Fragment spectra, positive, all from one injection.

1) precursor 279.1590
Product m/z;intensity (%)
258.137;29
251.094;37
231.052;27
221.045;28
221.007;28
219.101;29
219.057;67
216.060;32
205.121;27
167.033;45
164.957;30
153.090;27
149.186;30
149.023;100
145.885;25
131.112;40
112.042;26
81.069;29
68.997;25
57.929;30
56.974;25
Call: Composition C16H23O4+; not identified further. RT = 0.0 min

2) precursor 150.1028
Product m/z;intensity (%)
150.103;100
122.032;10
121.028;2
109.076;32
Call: Composition C8H12N3+; not identified further. This scan alone may not settle the call. RT = 0.1 min.
Annotated peaks: 150.103 precursor | 109.076 C6H9N2+ (C2H3N lost)

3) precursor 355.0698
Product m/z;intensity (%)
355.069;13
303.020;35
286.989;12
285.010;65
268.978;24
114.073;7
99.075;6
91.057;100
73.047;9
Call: Likely siloxane background ion. This scan alone may not settle the call. RT = 0.3 min

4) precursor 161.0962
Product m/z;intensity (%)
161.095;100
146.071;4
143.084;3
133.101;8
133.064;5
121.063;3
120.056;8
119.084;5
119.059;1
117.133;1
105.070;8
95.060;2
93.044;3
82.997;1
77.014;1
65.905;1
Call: Composition C11H13O+; not identified further. This scan alone may not settle the call. RT = 0.3 min

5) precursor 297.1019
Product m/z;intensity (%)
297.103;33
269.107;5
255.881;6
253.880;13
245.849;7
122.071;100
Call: Tentative composition C12H17N4O3S+. This scan alone may not settle the call. RT = 0.6 min.
Annotated peaks: 297.103 precursor | 269.107 C11H17N4O2S+ (CO lost) | 122.071 C6H8N3+

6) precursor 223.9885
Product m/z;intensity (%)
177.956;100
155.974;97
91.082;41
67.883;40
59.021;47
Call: Likely inorganic or metal-containing ion. RT = 0.6 min

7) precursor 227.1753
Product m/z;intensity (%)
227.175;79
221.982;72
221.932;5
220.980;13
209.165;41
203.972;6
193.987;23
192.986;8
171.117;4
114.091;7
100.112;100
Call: Tentative composition C12H23N2O2+. RT = 0.6 min.
Annotated peaks: 227.175 precursor | 209.165 C12H21N2O+ (H2O lost) | 114.091 C6H12NO+ | 100.112 C6H14N+

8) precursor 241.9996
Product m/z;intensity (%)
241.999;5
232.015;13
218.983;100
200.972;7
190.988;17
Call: Likely inorganic or metal-containing ion. RT = 0.7 min

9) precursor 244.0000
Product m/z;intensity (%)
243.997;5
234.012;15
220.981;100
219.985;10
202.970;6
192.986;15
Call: Likely inorganic or metal-containing ion. RT = 0.7 min

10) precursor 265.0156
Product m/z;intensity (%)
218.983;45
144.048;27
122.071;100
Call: Likely inorganic or metal-containing ion. This scan alone may not settle the call. RT = 0.7 min

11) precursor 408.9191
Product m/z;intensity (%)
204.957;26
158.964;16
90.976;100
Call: Likely inorganic or metal-containing ion. RT = 0.7 min

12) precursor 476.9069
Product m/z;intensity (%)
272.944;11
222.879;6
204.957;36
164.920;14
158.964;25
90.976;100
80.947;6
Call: Likely inorganic or metal-containing ion. RT = 0.7 min

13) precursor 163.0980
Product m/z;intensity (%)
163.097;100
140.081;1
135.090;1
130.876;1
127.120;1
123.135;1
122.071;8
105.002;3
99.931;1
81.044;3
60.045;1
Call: Tentative composition C8H11N4+. This scan alone may not settle the call. RT = 0.8 min.
Annotated peaks: 163.097 precursor | 122.071 C6H8N3+ (C2H3N lost) | 81.044 C4H5N2+ (C4H6N2 lost)

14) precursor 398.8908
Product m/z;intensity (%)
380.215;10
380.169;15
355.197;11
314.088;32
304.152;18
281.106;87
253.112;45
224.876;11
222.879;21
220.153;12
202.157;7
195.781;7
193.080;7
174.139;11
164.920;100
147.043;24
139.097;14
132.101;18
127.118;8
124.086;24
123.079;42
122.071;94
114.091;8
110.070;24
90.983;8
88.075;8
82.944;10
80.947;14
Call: Likely inorganic or metal-containing ion. This scan alone may not settle the call. RT = 0.8 min

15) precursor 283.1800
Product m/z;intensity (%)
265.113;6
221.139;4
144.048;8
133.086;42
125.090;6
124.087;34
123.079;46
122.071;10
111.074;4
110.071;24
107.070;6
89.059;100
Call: Tentative formulas, best first: C10H27N4O3S+, score 0.16. Fragments with one fitting formula: 133.086 C6H13O3+, 107.070 C4H11O3+, 89.059 C4H9O2+. Possible markers: 133.086 (polyethylene glycol unit), 89.059 (polyethylene glycol unit). RT = 1.0 min

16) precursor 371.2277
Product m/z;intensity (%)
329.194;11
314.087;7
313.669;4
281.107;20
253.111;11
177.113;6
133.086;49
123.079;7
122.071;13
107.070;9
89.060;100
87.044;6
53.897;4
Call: [M+H]+ of C16H34O9, probably Octaethylene glycol, OCCOCCOCCOCCOCCOCCOCCOCCO. This scan alone may not settle the call. RT = 1.0 min.
Annotated peaks: 133.086 C6H13O3+ (*CCOCCOCCO) | 107.070 C4H11O3+ (*OCCOCCO) | 89.060 C4H9O2+ (*CCOCCO) | 87.044 C4H7O2+
Possible structures for C16H34O9 [M+H]+ (probability): 81% Octaethylene glycol, OCCOCCOCCOCCOCCOCCOCCOCCO | 19% not listed

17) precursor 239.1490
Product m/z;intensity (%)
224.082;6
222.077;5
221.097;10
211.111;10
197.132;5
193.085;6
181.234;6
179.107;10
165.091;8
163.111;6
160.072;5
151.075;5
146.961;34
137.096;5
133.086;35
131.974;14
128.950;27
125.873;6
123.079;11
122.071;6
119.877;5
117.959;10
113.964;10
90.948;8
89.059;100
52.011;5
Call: [M+H]+ of C10H22O6; a weak lead is pentaethylene glycol, OCCOCCOCCOCCOCCO or something close to it. Class: Organooxygen compounds. RT = 1.0 min.
Annotated peaks: 151.075 C9H11O2+ (CH12O4 lost) | 137.096 C9H13O+ | 133.086 C6H13O3+ | 123.079 C8H11O+ | 89.059 C4H9O2+
Possible structures for C10H22O6 [M+H]+ (probability): 48% pentaethylene glycol, OCCOCCOCCOCCOCCO | 52% not listed

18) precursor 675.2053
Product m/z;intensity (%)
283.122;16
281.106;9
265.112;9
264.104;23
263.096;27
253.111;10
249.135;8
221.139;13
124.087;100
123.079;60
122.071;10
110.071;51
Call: Fragments with one fitting formula: 124.087 C6H10N3+, 122.071 C6H8N3+, 110.071 C5H8N3+. Possible markers: 110.071 (histidine immonium). RT = 1.1 min

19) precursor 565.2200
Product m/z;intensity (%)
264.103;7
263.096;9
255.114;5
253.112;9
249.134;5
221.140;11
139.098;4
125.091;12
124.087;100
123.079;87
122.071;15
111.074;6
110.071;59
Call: Fragments with one fitting formula: 124.087 C6H10N3+, 122.071 C6H8N3+, 110.071 C5H8N3+. Possible markers: 110.071 (histidine immonium). RT = 1.1 min

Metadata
Source given for the study: environmental samples
Mass spectrometer: Q Exactive
Preparation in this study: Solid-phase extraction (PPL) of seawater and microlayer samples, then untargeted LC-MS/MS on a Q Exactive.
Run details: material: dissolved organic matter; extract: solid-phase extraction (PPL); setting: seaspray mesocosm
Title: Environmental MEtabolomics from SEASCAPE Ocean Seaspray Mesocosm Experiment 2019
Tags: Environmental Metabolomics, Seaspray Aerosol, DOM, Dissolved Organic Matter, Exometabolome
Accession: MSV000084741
